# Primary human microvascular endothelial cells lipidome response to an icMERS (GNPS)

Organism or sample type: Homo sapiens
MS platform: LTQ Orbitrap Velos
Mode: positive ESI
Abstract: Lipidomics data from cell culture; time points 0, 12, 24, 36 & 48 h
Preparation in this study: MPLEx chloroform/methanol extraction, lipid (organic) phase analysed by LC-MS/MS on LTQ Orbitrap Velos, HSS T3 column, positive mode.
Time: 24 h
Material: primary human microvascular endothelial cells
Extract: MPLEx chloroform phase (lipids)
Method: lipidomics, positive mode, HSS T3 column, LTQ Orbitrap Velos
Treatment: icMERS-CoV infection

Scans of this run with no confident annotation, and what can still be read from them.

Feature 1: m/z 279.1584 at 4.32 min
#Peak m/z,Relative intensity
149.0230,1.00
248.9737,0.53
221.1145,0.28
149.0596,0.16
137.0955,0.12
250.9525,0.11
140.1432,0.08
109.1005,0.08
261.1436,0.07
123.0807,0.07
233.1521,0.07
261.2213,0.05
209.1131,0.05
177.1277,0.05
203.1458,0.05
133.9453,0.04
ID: Small ions: 140.1432 C9H18N+, 137.0955 C9H13O+, 123.0807 C8H11O+, 109.1005 C8H13+. Formula: undetermined. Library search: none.

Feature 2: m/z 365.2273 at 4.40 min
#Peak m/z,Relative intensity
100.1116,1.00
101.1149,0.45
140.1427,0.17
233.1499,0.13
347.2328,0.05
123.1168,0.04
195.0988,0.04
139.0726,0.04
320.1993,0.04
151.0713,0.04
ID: Small ions: 140.1427 C9H18N+, 100.1116 C6H14N+. Formula: undetermined. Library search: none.

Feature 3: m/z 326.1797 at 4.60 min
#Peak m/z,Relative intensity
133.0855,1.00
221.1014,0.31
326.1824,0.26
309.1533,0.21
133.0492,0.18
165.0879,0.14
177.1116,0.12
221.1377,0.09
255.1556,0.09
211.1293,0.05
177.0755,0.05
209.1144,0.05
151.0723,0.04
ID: [M+NH4]+ of C13H24O8; best candidate, uncertain: 1,3,6,9,12,15,18-heptaoxacycloicosan-2-one, O=C1OCCOCCOCCOCCOCCOCCO1.
Possible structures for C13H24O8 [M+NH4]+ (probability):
- 1,3,6,9,12,15,18-heptaoxacycloicosan-2-one, O=C1OCCOCCOCCOCCOCCOCCO1, p=0.64
- 1,4,7,10,13,16-hexaoxacyclooctadecane-2-carboxylic acid, O=C(O)C1COCCOCCOCCOCCOCCO1, p=0.07
- something else, p=0.29
Peaks:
- 133.0492 = C5H9O4+
- 133.0855 = C6H13O3+
- 177.0755 = C7H13O5+
- 177.1116 = C8H17O4+
- 221.1014 = C9H17O6+
- 221.1377 = C10H21O5+
- 309.1533 = C13H25O8+ loss of NH3
- 326.1824 = precursor

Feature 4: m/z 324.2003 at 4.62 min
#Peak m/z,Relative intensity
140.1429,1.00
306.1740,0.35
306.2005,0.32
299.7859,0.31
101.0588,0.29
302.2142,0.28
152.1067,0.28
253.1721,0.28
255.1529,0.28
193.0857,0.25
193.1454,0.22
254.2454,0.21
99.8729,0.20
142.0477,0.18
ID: Small ions: 152.1067 C9H14NO+, 140.1429 C9H18N+. Formula: undetermined. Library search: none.

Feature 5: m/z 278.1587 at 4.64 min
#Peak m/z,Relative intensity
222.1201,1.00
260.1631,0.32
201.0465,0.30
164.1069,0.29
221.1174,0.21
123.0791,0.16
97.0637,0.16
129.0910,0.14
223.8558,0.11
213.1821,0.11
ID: Small ions: 164.1069 C10H14NO+, 129.0910 C7H13O2+. Formula: undetermined. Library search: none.

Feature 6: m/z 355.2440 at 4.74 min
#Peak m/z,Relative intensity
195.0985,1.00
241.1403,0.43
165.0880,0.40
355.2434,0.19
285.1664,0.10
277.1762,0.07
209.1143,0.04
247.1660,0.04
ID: Ranked ion formulas (unconfirmed): C18H36NaO5+ 0.23. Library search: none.

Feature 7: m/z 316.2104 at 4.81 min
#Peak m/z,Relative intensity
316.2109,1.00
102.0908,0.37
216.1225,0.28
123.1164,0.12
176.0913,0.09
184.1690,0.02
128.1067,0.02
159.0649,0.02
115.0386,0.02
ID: [M+H]+ of C16H29NO5; a weak lead is COC(=O)CCC(=O)OCCN1C(C)(C)CC(O)CC1(C)C or something close to it. Likely class: Fatty Acyls.
Possible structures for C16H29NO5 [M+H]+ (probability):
- COC(=O)CCC(=O)OCCN1C(C)(C)CC(O)CC1(C)C, p=0.44
- C=C(CC(=O)OC)OOCCN1C(C)(C)CC(O)CC1(C)C, p=0.07
- COC(=O)CCC(=O)OCCN1C(C)(C)CCC(O)C1(C)C, p=0.05
- something else, p=0.44
Peaks:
- 102.0908 = C5H12NO+
- 115.0386 = C5H7O3+
- 123.1164 = C9H15+
- 128.1067 = C7H14NO+
- 159.0649 = C7H11O4+
- 176.0913 = C7H14NO4+
- 184.1690 = C11H22NO+
- 216.1225 = C10H18NO4+
- 316.2109 = precursor

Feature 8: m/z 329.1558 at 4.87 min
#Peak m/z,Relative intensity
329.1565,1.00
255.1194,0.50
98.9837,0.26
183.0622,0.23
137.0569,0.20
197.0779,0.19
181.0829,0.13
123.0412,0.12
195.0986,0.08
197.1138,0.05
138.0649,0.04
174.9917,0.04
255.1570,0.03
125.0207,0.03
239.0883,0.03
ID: Ranked ion formulas (unconfirmed): C14H26NaO7+ 0.18. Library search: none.

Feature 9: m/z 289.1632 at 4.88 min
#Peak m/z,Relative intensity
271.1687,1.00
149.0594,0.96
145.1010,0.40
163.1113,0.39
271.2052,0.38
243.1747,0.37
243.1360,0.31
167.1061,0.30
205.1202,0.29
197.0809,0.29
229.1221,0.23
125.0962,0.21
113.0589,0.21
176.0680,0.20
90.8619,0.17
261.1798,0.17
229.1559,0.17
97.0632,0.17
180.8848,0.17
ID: Ion formula probably C14H25O6+. Another ion of the same compound would help confirm this.

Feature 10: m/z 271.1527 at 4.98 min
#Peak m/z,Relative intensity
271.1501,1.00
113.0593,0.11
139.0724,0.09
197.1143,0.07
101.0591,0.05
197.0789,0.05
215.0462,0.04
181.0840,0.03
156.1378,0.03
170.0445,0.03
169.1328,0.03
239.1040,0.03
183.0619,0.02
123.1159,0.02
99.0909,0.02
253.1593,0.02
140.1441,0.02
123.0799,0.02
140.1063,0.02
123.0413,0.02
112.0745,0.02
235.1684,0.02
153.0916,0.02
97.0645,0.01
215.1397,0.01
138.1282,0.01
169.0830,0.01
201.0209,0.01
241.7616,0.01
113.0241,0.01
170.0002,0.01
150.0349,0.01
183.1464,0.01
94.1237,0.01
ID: Small ions: 169.1328 C9H17N2O+, 140.1063 C8H14NO+, 123.1159 C9H15+, 123.0799 C8H11O+, 113.0593 C6H9O2+, 101.0591 C5H9O2+, 99.0909 C5H11N2+, 97.0645 C6H9O+. Formula: undetermined. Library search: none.

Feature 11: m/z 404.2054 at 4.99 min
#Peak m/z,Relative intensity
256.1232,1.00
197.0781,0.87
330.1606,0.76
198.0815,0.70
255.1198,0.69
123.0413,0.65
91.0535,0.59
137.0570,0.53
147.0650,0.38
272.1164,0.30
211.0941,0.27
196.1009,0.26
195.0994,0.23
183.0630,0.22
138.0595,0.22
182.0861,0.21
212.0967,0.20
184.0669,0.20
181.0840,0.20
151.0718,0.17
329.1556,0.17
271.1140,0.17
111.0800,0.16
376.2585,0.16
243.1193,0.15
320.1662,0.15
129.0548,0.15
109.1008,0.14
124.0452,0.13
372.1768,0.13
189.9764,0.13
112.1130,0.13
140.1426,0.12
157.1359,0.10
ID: Ion formula probably C22H30NO6+. A better scan would help confirm this.

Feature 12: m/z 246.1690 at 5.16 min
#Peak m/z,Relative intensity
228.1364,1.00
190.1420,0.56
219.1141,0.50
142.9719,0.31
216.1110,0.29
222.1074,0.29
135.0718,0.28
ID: Ion formula probably C12H24NO4+. A better scan would help confirm this.

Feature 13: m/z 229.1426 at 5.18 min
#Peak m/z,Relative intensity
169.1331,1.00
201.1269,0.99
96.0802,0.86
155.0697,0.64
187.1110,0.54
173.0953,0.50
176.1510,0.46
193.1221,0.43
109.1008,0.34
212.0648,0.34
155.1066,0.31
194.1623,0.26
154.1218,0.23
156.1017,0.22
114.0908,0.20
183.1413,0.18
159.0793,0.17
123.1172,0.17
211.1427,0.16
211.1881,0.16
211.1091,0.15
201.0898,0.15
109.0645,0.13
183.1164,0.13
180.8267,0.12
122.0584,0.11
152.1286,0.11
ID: Ion formula probably C12H21O4+. This spectrum alone may not be enough to confirm it.

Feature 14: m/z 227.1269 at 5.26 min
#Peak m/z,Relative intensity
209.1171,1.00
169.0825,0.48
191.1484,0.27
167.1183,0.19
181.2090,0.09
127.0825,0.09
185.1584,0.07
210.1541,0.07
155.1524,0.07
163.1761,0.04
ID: Likely formula C12H18O4 ([M+H]+, ion C12H19O4+).
Possible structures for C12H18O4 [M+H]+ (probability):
- CCC(O)c1cc(OC)c(OC)c(OC)c1, p=0.14
- something else, p=0.86
Peaks:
- 209.1171 = C12H17O3+ loss of H2O

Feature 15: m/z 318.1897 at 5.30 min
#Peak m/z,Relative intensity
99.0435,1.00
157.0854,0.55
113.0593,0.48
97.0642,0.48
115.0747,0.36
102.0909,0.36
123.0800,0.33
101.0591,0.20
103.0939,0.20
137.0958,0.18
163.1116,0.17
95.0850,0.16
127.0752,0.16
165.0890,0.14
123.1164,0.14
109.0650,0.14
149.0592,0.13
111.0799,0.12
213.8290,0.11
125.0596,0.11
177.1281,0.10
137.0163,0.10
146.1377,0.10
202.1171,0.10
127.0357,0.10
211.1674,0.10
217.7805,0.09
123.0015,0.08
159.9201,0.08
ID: Ranked ion formulas (unconfirmed): C15H28NO6+ 0.77. If C15H28NO6+: fragment formulas: 163.1116 C11H15O+, 157.0854 C8H13O3+, 149.0592 C9H9O2+, 137.0958 C9H13O+, 127.0752 C7H11O2+, 125.0596 C7H9O2+, 123.1164 C9H15+, 123.0800 C8H11O+, 115.0747 C6H11O2+, 113.0593 C6H9O2+, 111.0799 C7H11O+, 109.0650 C7H9O+, 102.0909 C5H12NO+, 101.0591 C5H9O2+, 99.0435 C5H7O2+, 97.0642 C6H9O+, 95.0850 C7H11+. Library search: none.
